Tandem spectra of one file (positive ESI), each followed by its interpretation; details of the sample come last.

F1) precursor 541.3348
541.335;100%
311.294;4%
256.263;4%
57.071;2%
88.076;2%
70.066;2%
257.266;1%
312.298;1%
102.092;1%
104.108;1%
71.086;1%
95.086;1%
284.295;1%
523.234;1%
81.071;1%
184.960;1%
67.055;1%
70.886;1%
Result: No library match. Formula: undetermined. Small ions: 104.108 C5H14NO+, 102.092 C5H12NO+, 88.076 C4H10NO+, 67.055 C5H7+. Collision energy 27.5.

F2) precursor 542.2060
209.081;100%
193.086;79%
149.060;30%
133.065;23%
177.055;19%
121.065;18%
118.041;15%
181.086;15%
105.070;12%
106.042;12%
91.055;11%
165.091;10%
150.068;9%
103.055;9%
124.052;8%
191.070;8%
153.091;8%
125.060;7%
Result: Best ion formula, uncertain: C25H36NO10S+. The call may need more than this one scan. Collision energy 27.5.
Peak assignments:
- m/z 209.081 C11H13O4+
- m/z 193.086 C11H13O3+
- m/z 191.070 C11H11O3+
- m/z 181.086 C10H13O3+
- m/z 177.055 C10H9O3+
- m/z 165.091 C10H13O2+
- m/z 153.091 C9H13O2+
- m/z 149.060 C9H9O2+
- m/z 133.065 C9H9O+
- m/z 125.060 C7H9O2+
- m/z 121.065 C8H9O+
- m/z 118.041 C8H6O+•
- m/z 106.042 C7H6O+•
- m/z 105.070 C8H9+
- m/z 103.055 C8H7+
- m/z 91.055 C7H7+

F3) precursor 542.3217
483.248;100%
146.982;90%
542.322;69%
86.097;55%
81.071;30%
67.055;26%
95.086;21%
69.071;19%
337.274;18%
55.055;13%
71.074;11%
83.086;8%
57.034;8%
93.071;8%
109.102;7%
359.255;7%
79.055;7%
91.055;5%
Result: Probably LPC 18:2, C26H50NO7P, as [M+Na]+. Collision energy 27.5.
Peak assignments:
- m/z 542.322 C26H50NNaO7P+ (precursor)
- m/z 483.248 C23H41NaO7P+ (C3H9N lost)
- m/z 359.255 C21H36NaO3+
- m/z 337.274 C21H37O3+
- m/z 146.982 C2H5NaO4P+
- m/z 109.102 C8H13+
- m/z 95.086 C7H11+
- m/z 93.071 C7H9+
- m/z 91.055 C7H7+
- m/z 86.097 C5H12N+
- m/z 83.086 C6H11+
- m/z 81.071 C6H9+
- m/z 79.055 C6H7+
- m/z 69.071 C5H9+
- m/z 67.055 C5H7+
- m/z 57.034 C3H5O+
- m/z 55.055 C4H7+

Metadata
Species named by the depositors: Sagittaria trifolia
Mass spectrometer: Q Exactive
Data set: Reference metabolome of Sagittaria trifolia, several tissues, redundant spectra removed
